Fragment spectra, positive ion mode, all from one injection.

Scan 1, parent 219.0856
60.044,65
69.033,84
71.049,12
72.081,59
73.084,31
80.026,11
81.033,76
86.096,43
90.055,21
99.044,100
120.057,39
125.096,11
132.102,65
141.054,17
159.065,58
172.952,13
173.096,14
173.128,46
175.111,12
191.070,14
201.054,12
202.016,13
Neutral losses: C2H4O2 to 159.065. Low-mass fragments fit 159.065 C7H11O4+, 141.054 C7H9O3+, 99.044 C5H7O2+, 90.055 C3H8NO2+, 81.033 C5H5O+, 72.081 C4H10N+, 71.049 C4H7O+, 69.033 C4H5O+, 60.044 C2H6NO+. RT 0.5 min.

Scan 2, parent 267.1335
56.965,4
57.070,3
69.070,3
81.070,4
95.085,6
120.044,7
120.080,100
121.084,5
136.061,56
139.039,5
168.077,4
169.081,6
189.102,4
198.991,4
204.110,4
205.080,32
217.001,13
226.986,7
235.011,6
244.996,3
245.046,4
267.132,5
Composition C13H19N2O4+; not identified further. This scan alone may not settle the call. RT 0.5 min.

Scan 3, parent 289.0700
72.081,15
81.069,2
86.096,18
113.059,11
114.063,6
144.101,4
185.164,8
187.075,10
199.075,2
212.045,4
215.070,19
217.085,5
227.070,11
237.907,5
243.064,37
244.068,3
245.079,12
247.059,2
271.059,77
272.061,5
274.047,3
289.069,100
Neutral losses: H2O to 271.059, CH2O2 to 243.064, C2H2O3 to 215.070. Low-mass fragments fit 144.101 C7H14NO2+, 86.096 C5H12N+, 72.081 C4H10N+. Often a marker: 86.096 (leucine or isoleucine immonium); isomers are possible. RT 0.7 min.

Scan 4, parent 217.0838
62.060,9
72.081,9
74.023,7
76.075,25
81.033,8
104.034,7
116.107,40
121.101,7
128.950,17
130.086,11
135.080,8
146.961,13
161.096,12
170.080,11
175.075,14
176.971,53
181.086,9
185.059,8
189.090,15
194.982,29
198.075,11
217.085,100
Neutral losses: CH4O to 185.059, C2H2O to 175.075. Low-mass fragments fit 135.080 C9H11O+, 121.101 C9H13+, 81.033 C5H5O+, 76.075 C3H10NO+, 72.081 C4H10N+, 62.060 C2H8NO+. RT 0.7 min.

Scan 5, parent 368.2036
84.081,4 (C5H10N+)
102.091,2
184.169,100 (C11H22NO+ loss of C6H9NaO5)
185.042,3
185.172,5
229.155,4 (C14H22NaO+ loss of C3H9NO5)
308.293,5
368.203,30 (C17H31NNaO6+ (precursor))
Ion C17H31NNaO6+, likely [M+Na]+ of C17H31NO6; structure open. This ion alone may not settle the call. (p = 0.90). RT 0.8 min.

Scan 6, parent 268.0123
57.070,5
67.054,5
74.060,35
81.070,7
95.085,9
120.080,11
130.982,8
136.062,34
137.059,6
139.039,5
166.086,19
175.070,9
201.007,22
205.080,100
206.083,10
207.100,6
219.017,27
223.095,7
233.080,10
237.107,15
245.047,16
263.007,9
Low-mass fragments fit 139.039 C7H7O3+, 74.060 C3H8NO+, 57.070 C4H9+. RT 1.0 min.

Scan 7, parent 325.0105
57.070,14 (C4H9+)
62.060,71 (C2H8NO+)
72.937,19
81.070,15 (C6H9+)
90.947,21
95.085,12 (C7H11+)
104.963,10
113.963,100
131.974,68
136.062,11
152.057,12
170.973,54
188.984,13
198.968,23 (C7H6Cl2NaO+ loss of C5H6N2O2)
216.979,80 (C7H8Cl2NaO2+ loss of C5H4N2O)
221.984,62 (C9H7Cl2NNa+ loss of C3H5NO3)
234.990,12
239.995,85 (C9H9Cl2NNaO+ loss of C3H3NO2)
258.005,31 (C9H11Cl2NNaO2+ loss of C3HNO)
276.992,11
283.985,29 (C10H9Cl2NNaO3+ loss of C2H3N)
285.017,16
Ion C12H12Cl2N2NaO3+, likely [M+Na]+ of C12H12Cl2N2O3; structure open. This ion alone may not settle the call. (p = 0.80). RT 1.0 min.

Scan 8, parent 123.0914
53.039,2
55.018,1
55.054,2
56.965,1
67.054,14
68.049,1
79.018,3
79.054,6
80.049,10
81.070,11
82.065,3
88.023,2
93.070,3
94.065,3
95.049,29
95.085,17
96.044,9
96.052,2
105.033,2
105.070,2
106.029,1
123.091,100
Ion C7H11N2+, likely [M+H]+ of C7H10N2; structure open. RT 1.6 min.

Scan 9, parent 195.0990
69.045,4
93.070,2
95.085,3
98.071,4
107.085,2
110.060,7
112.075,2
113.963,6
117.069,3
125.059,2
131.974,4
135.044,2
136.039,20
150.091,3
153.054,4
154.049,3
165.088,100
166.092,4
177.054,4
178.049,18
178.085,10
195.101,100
Neutral losses: CH2O to 165.088. RT 1.6 min.

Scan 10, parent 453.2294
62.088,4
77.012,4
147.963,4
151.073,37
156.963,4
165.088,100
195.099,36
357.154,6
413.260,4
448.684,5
Formula candidates: C18H38NaO11+, score 0.34. RT 2.2 min.

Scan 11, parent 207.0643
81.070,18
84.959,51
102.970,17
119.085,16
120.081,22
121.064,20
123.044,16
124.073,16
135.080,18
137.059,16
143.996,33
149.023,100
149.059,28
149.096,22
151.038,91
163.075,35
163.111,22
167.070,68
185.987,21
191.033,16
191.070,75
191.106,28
Neutral losses: CO2 to 163.075, C3H2O3 to 121.064. Low-mass fragments fit 137.059 C8H9O2+, 135.080 C9H11O+, 123.044 C7H7O2+, 121.064 C8H9O+, 119.085 C9H11+, 81.070 C6H9+. Formula candidates: C11H11O4+, score 0.41. RT 2.3 min.

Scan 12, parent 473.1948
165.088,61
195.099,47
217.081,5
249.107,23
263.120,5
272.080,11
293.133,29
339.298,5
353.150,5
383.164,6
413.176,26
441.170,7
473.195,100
Neutral losses: CH4O to 441.170, C6H12O6 to 293.133. RT 2.3 min.

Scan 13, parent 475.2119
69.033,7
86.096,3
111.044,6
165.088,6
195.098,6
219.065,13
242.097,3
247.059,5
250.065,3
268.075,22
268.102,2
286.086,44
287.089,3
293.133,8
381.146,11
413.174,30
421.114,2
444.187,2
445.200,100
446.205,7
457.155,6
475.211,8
Low-mass fragments fit 111.044 C6H7O2+, 69.033 C4H5O+. RT 2.8 min.

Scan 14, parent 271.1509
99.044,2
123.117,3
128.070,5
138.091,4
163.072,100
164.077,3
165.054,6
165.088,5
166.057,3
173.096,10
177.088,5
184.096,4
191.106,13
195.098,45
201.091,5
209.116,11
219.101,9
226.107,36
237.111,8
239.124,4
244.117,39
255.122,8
Tentative composition C10H19N6O3+. This ion alone may not settle the call. Much of the strong signal is not assigned to this ion. RT 3.0 min.

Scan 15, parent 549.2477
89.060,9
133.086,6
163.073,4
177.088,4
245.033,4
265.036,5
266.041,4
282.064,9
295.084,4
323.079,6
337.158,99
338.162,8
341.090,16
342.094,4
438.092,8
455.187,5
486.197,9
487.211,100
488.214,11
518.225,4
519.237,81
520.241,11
Neutral losses: CH2O to 519.237. Low-mass fragments fit 133.086 C6H13O3+, 89.060 C4H9O2+. RT 3.1 min.

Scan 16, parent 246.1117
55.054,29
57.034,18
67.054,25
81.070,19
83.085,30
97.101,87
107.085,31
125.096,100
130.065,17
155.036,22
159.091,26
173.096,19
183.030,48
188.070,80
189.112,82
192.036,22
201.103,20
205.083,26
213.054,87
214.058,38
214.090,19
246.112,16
Composition C14H16NO3+; not identified further. RT 3.2 min.

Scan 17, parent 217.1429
79.054,16 (C6H7+ loss of C5H14O4)
81.070,7 (C6H9+ loss of C5H12O4)
93.070,17 (C7H9+ loss of C4H12O4)
119.085,7 (C9H11+ loss of C2H10O4)
121.101,100 (C9H13+ loss of C2H8O4)
128.950,7
131.085,7 (C10H11+ loss of CH10O4)
139.111,7 (C9H15O+ loss of C2H6O3)
149.096,20 (C10H13O+ loss of CH8O3)
161.096,10
167.106,34 (C10H15O2+ loss of CH6O2)
171.055,27
174.067,7
175.075,13
176.971,20
181.122,22 (C11H17O2+ loss of 2 H2O)
185.117,7 (C10H17O3+ loss of CH4O)
189.054,10
189.090,17
194.982,14
199.132,11 (C11H19O3+ loss of H2O)
200.070,17
Ion C11H21O4+, likely [M+H]+ of C11H20O4; structure open. This scan alone may not settle the call. (p = 0.84). RT 3.4 min.

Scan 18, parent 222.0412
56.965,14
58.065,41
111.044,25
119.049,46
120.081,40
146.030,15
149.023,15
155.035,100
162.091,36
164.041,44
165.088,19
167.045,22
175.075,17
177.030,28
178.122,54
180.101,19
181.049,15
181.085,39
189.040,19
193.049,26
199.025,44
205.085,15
Low-mass fragments fit 111.044 C6H7O2+. RT 3.6 min.

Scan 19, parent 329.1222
81.070,17 (C6H9+)
95.049,15 (C6H7O+)
109.101,30 (C8H13+)
121.101,17 (C9H13+)
123.044,19 (C7H7O2+)
145.101,15 (C11H13+ loss of C4H8O8)
147.117,20 (C11H15+ loss of C4H6O8)
179.033,32 (C9H7O4+ loss of C6H14O4)
189.090,21 (C12H13O2+ loss of C3H8O6)
189.163,17
197.044,49 (C9H9O5+ loss of C6H12O3)
247.095,48 (C14H15O4+ loss of CH6O4)
254.026,16
271.029,31
274.053,25
275.090,64 (C15H15O5+ loss of 3 H2O)
293.101,32 (C15H17O6+ loss of 2 H2O)
302.047,20
311.111,71 (C15H19O7+ loss of H2O)
311.198,25
312.032,26
315.018,100
Ion C15H21O8+, likely [M+H]+ of C15H20O8; structure open. (p = 0.91). RT 3.8 min.

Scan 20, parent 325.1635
81.070,19 (C6H9+)
95.085,12 (C7H11+)
123.044,10 (C7H7O2+)
123.080,8 (C8H11O+)
139.039,28 (C7H7O3+ loss of C10H18O3)
153.054,100 (C8H9O3+ loss of C9H16O3)
161.059,16 (C10H9O2+ loss of C7H16O4)
167.068,10
173.096,10 (C12H13O+ loss of C5H12O5)
179.070,14 (C10H11O3+ loss of C7H14O3)
193.085,47 (C11H13O3+ loss of C6H12O3)
201.091,10
201.127,9 (C14H17O+ loss of C3H8O5)
209.151,83
210.154,15
211.110,10
229.122,18 (C15H17O2+ loss of C2H8O4)
238.104,11
253.140,76
254.144,15
257.117,10 (C16H17O3+ loss of CH8O3)
289.142,10 (C17H21O4+ loss of 2 H2O)
Ion C17H25O6+, likely [M+H]+ of C17H24O6; structure open. (p = 0.80). RT 4.2 min.

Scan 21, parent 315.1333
102.091,3
163.072,4
177.088,21
207.098,8
227.117,37 (C14H15N2O+ loss of C3H4O3)
228.121,3
240.088,6
241.134,5
243.137,3
255.112,87 (C15H15N2O2+ loss of C2H4O2)
256.116,7
261.147,3
269.081,23 (C16H13O4+ loss of CH6N2)
269.127,15 (C16H17N2O2+ loss of CH2O2)
272.091,100 (C15H14NO4+ loss of C2H5N)
273.095,28
287.065,8
287.092,4
297.073,3
297.122,80 (C17H17N2O3+ loss of H2O)
298.126,8
315.131,9 (C17H19N2O4+ (precursor))
Ion C17H19N2O4+, likely [M+H]+ of C17H18N2O4; structure open. This scan alone may not settle the call. (p = 0.71). RT 4.3 min.

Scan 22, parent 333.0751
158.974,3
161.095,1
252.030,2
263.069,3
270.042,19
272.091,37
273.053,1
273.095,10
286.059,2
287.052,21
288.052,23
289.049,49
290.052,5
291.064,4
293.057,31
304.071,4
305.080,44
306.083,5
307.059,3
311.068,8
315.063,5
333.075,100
Tentative composition C20H13O5+. This scan alone may not settle the call. RT 4.3 min.

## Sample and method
Organism: Alternaria
Mass spectrometer: Q Exactive
Study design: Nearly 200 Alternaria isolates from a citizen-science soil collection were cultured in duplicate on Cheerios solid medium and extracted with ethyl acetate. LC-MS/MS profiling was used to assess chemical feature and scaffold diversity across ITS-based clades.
Extract: ethyl acetate
Method: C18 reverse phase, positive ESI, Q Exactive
Material: fungal culture extract
Time: 3 weeks
Title: Chemical and Genetic Fungal Diversity
